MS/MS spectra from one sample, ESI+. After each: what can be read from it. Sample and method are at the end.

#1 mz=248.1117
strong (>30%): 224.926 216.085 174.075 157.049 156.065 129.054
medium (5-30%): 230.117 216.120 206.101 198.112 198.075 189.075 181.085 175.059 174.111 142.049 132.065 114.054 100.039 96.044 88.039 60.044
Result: Best ion formula, uncertain: C10H18NO6+. Confidence 0.76. Retention time: 114 s.
Peaks:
60.044: C2H6NO+
88.039: C3H6NO2+
96.044: C5H6NO+
100.039: C4H6NO2+
114.054: C5H8NO2+
129.054: C6H9O3+
132.065: C5H10NO3+
142.049: C6H8NO3+
156.065: C7H10NO3+ (loss of C3H8O3)
157.049: C7H9O4+ (loss of C3H9NO2)
174.075: C7H12NO4+ (loss of C3H6O2)
174.111: C8H16NO3+ (loss of C2H2O3)
175.059: C7H11O5+ (loss of C3H7NO)
189.075: C8H13O5+ (loss of C2H5NO)
198.075: C9H12NO4+ (loss of CH6O2)
206.101: C8H16NO5+ (loss of C2H2O)
216.085: C9H14NO5+ (loss of CH4O)

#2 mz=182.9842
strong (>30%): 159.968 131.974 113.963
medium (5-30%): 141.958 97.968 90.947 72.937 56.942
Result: Reads as inorganic or metal-containing ion. Confidence 0.80. Retention time: 106 s.

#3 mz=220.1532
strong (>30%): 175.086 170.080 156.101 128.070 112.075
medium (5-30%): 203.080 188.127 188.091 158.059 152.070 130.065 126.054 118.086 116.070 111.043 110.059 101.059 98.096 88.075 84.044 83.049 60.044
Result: Likely formula C10H21NO4 ([M+H]+, ion C10H22NO4+). Retention time: 109 s.

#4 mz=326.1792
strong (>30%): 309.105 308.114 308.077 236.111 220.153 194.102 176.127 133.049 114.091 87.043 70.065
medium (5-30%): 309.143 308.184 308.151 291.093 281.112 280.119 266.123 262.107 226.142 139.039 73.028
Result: Best ion formula, uncertain: C13H28NO8+. The call may need more than this one scan. Confidence 0.53. Retention time: 112 s.
Peaks:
70.065: C4H8N+
73.028: C3H5O2+
87.043: C4H7O2+
114.091: C6H12NO+
133.049: C5H9O4+
139.039: C7H7O3+
176.127: C8H18NO3+
220.153: C10H22NO4+
226.142: C12H20NO3+
236.111: C9H18NO6+ (loss of C4H10O2)
Possible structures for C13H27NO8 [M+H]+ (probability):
NC(=O)OCCOCCOCCOCCOCCOCCO 0.30
something else 0.70

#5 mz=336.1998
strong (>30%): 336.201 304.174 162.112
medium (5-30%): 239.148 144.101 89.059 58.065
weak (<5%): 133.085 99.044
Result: Likely formula C15H29NO7 ([M+H]+, ion C15H30NO7+). Confidence 0.71. Retention time: 113 s.
Peaks:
58.065: C3H8N+
89.059: C4H9O2+
99.044: C5H7O2+
133.085: C6H13O3+
144.101: C7H14NO2+
162.112: C7H16NO3+
239.148: C10H23O6+ (loss of C5H7NO)
304.174: C14H26NO6+ (loss of CH4O)
336.201: C15H30NO7+ (precursor)

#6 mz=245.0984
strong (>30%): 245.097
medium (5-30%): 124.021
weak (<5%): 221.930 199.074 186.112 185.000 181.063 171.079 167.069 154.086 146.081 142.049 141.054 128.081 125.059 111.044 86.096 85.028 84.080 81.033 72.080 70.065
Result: Low-mass fragments fit 171.079 C12H11O+, 154.086 C8H12NO2+, 128.081 C5H10N3O+, 84.080 C5H10N+, 81.033 C5H5O+. No confident formula. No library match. Retention time: 114 s.

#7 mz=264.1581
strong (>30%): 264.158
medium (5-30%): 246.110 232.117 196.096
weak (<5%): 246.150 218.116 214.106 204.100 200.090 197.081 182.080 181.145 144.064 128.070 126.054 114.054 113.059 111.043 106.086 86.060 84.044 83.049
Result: Best ion formula, uncertain: C15H22NO3+. Confidence 0.51. Retention time: 112 s.
Peaks:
83.049: C5H7O+
84.044: C4H6NO+
86.060: C4H8NO+
106.086: C4H12NO2+
111.043: C6H7O2+
113.059: C6H9O2+
114.054: C5H8NO2+
126.054: C6H8NO2+
128.070: C6H10NO2+
144.064: C6H10NO3+
182.080: C9H12NO3+ (loss of C6H10)
196.096: C10H14NO3+ (loss of C5H8)
204.100: C12H14NO2+ (loss of C3H8O)
218.116: C13H16NO2+ (loss of C2H6O)
264.158: C15H22NO3+ (precursor)

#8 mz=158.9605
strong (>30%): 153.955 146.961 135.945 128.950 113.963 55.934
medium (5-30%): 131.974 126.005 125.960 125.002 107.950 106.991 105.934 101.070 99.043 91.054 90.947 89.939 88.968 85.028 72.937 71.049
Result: Reads as inorganic or metal-containing ion. Confidence 0.80. Retention time: 107 s.

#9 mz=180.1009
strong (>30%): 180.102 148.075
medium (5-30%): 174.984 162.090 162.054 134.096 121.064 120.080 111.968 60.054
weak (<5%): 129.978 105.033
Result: Likely formula C10H13NO2 ([M+H]+, ion C10H14NO2+). Confidence 0.81. Retention time: 105 s.
Peaks:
105.033: C7H5O+ (loss of C3H9NO)
120.080: C8H10N+ (loss of C2H4O2)
121.064: C8H9O+ (loss of C2H5NO)
134.096: C9H12N+ (loss of CH2O2)
148.075: C9H10NO+ (loss of CH4O)
162.090: C10H12NO+ (loss of H2O)
180.102: C10H14NO2+ (precursor)

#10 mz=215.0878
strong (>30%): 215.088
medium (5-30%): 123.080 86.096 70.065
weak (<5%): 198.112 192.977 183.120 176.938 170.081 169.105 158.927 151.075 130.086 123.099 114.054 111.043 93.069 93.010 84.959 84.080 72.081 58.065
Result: No confident formula. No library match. Retention time: 104 s.

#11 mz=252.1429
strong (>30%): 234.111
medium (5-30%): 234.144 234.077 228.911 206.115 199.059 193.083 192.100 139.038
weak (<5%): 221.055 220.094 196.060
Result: Best ion formula, uncertain: C10H22NO6+. This ion alone may not settle the call. Retention time: 105 s.

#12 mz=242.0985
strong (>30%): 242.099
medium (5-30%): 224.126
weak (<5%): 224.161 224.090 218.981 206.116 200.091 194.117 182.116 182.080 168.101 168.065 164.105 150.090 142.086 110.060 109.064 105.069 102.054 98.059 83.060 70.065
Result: The ion is C9H17NNaO5+. This ion alone may not settle the call. Retention time: 111 s.

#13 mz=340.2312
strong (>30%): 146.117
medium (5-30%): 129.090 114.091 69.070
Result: Formula candidates: C15H34NO7+ 0.77. Under C15H34NO7+: main product ions: 129.090 C7H13O2+, 69.070 C5H9+. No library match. Retention time: 106 s.

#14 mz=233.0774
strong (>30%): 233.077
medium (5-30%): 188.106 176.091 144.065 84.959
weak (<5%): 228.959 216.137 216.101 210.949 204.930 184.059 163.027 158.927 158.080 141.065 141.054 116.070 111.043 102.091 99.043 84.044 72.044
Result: The ion is C11H14NaO4+. This ion alone may not settle the call. Retention time: 107 s.

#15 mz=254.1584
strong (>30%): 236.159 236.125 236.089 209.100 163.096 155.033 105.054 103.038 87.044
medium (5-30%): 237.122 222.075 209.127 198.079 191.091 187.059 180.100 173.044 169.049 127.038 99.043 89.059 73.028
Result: Best ion formula, uncertain: C10H24NO6+. The call may need more than this one scan. Confidence 0.66. Retention time: 107 s.
Peaks:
73.028: C3H5O2+
87.044: C4H7O2+
89.059: C4H9O2+
99.043: C5H7O2+
103.038: C4H7O3+
105.054: C4H9O3+
127.038: C6H7O3+
163.096: C7H15O4+ (loss of C3H9NO2)
191.091: C8H15O5+ (loss of C2H9NO)
209.100: C8H17O6+ (loss of C2H7N)
Possible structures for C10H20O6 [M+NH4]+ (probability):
O=CCOCCOCCOCCOCCO 0.16
OCCOCCOCCOCC1OCCO1 (in silico) 0.06
something else 0.78

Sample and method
Source given for the study: environmental samples
Study design: Interlaboratory comparison of LC-MS/MS analysis of marine dissolved organic matter (PPL solid-phase extracted) and algae extracts. Several labs analysed the same sample set: seawater DOM (M), algae extract (A) and algae-DOM mixtures (A5M, A15M, A45M).
Method: laboratory 30
Extract: PPL solid-phase extraction
Material: algae extract 15% in marine DOM
Study: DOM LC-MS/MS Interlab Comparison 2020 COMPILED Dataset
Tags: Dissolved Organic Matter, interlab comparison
